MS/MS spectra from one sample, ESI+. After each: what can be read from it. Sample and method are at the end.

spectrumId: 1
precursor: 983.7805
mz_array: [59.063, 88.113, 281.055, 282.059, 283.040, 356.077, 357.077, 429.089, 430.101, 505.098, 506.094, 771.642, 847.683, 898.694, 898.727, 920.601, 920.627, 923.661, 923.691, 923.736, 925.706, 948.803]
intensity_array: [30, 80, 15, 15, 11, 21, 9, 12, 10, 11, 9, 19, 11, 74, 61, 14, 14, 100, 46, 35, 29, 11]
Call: Tentative composition C63H103N2O6+. Another ion of the same compound would help confirm this. tR 585 s.

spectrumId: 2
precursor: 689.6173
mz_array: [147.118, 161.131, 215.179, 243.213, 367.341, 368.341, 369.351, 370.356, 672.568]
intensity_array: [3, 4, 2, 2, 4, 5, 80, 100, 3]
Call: Tentative composition C48H81O2+. tR 624 s.

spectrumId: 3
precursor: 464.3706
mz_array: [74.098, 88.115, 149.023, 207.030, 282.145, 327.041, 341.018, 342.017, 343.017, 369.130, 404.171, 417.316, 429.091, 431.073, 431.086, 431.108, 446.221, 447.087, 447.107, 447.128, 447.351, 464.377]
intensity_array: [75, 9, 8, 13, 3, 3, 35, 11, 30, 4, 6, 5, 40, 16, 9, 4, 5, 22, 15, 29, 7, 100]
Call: Tentative composition C28H50NO4+. This scan alone may not settle the call. Much of the strong signal is not assigned to this ion. tR 686 s.

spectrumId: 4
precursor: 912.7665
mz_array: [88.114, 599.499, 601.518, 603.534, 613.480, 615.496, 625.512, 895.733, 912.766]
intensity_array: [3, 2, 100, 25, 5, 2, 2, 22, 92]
assignment: [null, null, "C39H69O4+", "C39H71O4+", "C39H65O5+", null, null, null, "precursor"]
Call: Tentative composition C57H102NO7+. tR 586 s.

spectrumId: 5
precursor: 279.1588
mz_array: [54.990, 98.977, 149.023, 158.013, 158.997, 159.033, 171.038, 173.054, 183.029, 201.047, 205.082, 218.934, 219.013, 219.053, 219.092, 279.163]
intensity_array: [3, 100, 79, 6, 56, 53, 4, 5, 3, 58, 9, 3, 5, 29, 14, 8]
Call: Likely calcium adduct ion: CaC10H27N2O4+. Estimated probability 0.73. tR 672 s.

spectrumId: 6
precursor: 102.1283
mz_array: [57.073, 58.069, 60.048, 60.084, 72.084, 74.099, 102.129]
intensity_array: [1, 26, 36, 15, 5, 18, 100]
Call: Tentative composition C6H16N+. tR 667 s.

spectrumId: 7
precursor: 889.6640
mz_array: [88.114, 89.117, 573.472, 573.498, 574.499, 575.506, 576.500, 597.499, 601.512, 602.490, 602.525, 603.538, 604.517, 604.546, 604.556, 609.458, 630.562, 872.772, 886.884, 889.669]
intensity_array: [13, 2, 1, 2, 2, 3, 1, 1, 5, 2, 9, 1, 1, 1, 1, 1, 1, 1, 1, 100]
assignment: [null, null, null, "C36H70KO2+", "C37H66O4+•", "C37H67O4+", null, "C38H70KO2+", "C41H70K+", "C38H66O5+•", "C39H70O4+•", "C39H71O4+", null, null, null, null, null, null, null, "precursor"]
Call: Tentative composition C55H94KO6+. Class: Glycerolipids. Another ion of the same compound would help confirm this. Estimated probability 0.88. tR 589 s.

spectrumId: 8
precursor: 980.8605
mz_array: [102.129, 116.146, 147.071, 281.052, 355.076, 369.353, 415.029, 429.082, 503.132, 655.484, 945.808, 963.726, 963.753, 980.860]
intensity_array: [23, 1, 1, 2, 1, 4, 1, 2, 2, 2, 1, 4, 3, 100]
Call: Ion formula C63H114NO6+; adduct and structure open. This scan alone may not settle the call. tR 605 s.

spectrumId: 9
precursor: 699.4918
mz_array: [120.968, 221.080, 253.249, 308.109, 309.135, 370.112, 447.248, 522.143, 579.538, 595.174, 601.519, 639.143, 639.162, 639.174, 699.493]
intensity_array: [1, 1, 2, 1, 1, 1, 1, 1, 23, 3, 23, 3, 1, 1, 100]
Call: Tentative composition C37H73NaO8P+. This spectrum alone may not be enough to confirm it. tR 732 s.

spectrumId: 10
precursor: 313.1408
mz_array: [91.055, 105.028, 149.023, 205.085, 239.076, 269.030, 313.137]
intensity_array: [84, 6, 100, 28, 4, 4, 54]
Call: Low-mass fragments fit 91.055 C7H7+. Possible markers: 91.055 (benzyl or tropylium). Candidate ion formulas, none certain: C19H21O4+ (79% of fragment height). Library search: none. tR 664 s.

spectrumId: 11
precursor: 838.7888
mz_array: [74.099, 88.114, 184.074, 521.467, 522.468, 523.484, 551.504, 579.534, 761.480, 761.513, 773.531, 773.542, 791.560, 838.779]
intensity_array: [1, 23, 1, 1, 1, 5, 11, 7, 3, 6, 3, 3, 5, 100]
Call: Ion formula C52H104NO6+; adduct and structure open. This scan alone may not settle the call. tR 604 s.

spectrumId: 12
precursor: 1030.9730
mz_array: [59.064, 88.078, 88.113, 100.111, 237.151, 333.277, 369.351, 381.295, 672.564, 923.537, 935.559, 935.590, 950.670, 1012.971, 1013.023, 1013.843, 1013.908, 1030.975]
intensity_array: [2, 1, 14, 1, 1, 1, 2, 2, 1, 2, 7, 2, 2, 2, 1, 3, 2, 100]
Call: Ion C66H128NO6+, likely [M+H]+ of C66H127NO6; structure open. tR 679 s.

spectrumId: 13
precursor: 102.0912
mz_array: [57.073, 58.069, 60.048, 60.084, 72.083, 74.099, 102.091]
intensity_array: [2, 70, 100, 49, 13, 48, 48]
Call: Tentative composition C5H12NO+. tR 806 s.

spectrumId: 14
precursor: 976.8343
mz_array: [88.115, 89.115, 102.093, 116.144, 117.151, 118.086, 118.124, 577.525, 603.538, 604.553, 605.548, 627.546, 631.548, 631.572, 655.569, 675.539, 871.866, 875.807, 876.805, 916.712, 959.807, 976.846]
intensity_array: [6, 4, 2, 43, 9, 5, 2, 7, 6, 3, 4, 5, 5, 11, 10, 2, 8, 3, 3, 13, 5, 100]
assignment: [null, null, null, null, null, null, null, "C40H67NO+•", null, "C35H74NO6+", "C39H73O4+", null, "C44H71O2+", null, "C43H75O4+", "C45H71O4+", null, null, "C55H106NO6+ loss of C8H4", null, "C63H107O6+ loss of NH3", null]
Call: Tentative composition C63H110NO6+. Estimated probability 0.75. tR 633 s.

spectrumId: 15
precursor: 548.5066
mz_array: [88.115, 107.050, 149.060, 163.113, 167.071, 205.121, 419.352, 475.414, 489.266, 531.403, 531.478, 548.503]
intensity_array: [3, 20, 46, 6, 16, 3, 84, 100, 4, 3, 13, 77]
assignment: [null, "C7H7O+", "C9H9O2+", null, "C9H11O3+", null, "C27H47O3+ loss of C8H19N", "C31H55O3+ loss of C4H11N", null, null, "C35H63O3+ loss of NH3", "precursor"]
Call: [M+NH4]+ of C35H62O3; probably Irganox 1076, CCCCCCCCCCCCCCCCCCOC(=O)CCc1cc(C(C)(C)C)c(O)c(C(C)(C)C)c1 or a near isomer. Estimated probability 0.90. tR 824 s.
Structure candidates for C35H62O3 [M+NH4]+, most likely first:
Irganox 1076, CCCCCCCCCCCCCCCCCCOC(=O)CCc1cc(C(C)(C)C)c(O)c(C(C)(C)C)c1 0.41
not listed 0.59

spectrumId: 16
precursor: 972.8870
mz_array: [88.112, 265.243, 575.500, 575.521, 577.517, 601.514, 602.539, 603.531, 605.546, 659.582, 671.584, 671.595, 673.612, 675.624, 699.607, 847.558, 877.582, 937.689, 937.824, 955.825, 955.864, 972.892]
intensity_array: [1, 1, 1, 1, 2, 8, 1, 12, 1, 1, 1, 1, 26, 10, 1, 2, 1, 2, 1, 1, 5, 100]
assignment: [null, null, null, null, "C37H69O4+", null, null, null, null, null, null, null, "C44H81O4+", null, null, null, null, null, null, null, "C62H115O6+ loss of NH3", "precursor"]
Call: Ion C62H118NO6+, likely [M+NH4]+ of C62H114O6; structure open. This scan alone may not settle the call. Estimated probability 0.87. tR 663 s.

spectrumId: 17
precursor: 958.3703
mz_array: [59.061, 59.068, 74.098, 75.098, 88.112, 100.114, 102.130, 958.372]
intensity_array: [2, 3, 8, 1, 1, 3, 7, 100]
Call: Low-mass fragments fit 88.112 C5H14N+, 59.061 C2H7N2+. No confident formula. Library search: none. tR 625 s.

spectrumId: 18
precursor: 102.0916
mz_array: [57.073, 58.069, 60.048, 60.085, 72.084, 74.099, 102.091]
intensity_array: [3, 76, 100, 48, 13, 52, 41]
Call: Tentative composition C5H12NO+. tR 731 s.

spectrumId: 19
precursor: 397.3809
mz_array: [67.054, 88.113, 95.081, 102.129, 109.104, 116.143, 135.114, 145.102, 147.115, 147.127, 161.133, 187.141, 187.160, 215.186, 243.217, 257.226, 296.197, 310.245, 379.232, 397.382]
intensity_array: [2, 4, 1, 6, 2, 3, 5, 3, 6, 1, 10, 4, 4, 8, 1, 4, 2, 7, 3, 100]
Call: Low-mass fragments fit 161.133 C12H17+, 145.102 C11H13+, 116.143 C7H18N+, 67.054 C5H7+. No confident formula. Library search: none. tR 654 s.

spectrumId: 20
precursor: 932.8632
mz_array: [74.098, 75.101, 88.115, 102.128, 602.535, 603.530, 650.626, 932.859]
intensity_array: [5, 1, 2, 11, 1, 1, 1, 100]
assignment: [null, null, null, null, "C35H72NO6+", null, null, "precursor"]
Call: Tentative composition C59H114NO6+. This spectrum alone may not be enough to confirm it. Estimated probability 0.68. tR 622 s.

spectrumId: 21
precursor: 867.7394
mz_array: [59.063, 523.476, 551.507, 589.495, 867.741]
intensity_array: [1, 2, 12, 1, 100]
assignment: [null, "C33H63O4+", "C35H67O4+", null, "precursor"]
Call: Tentative composition C54H100NaO6+. tR 630 s.

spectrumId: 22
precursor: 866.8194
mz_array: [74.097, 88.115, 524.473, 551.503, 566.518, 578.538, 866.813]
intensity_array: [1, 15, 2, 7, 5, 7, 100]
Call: Tentative composition C54H108NO6+. tR 619 s.

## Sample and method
Run type: pooled QC
Method: positive ion mode
Title: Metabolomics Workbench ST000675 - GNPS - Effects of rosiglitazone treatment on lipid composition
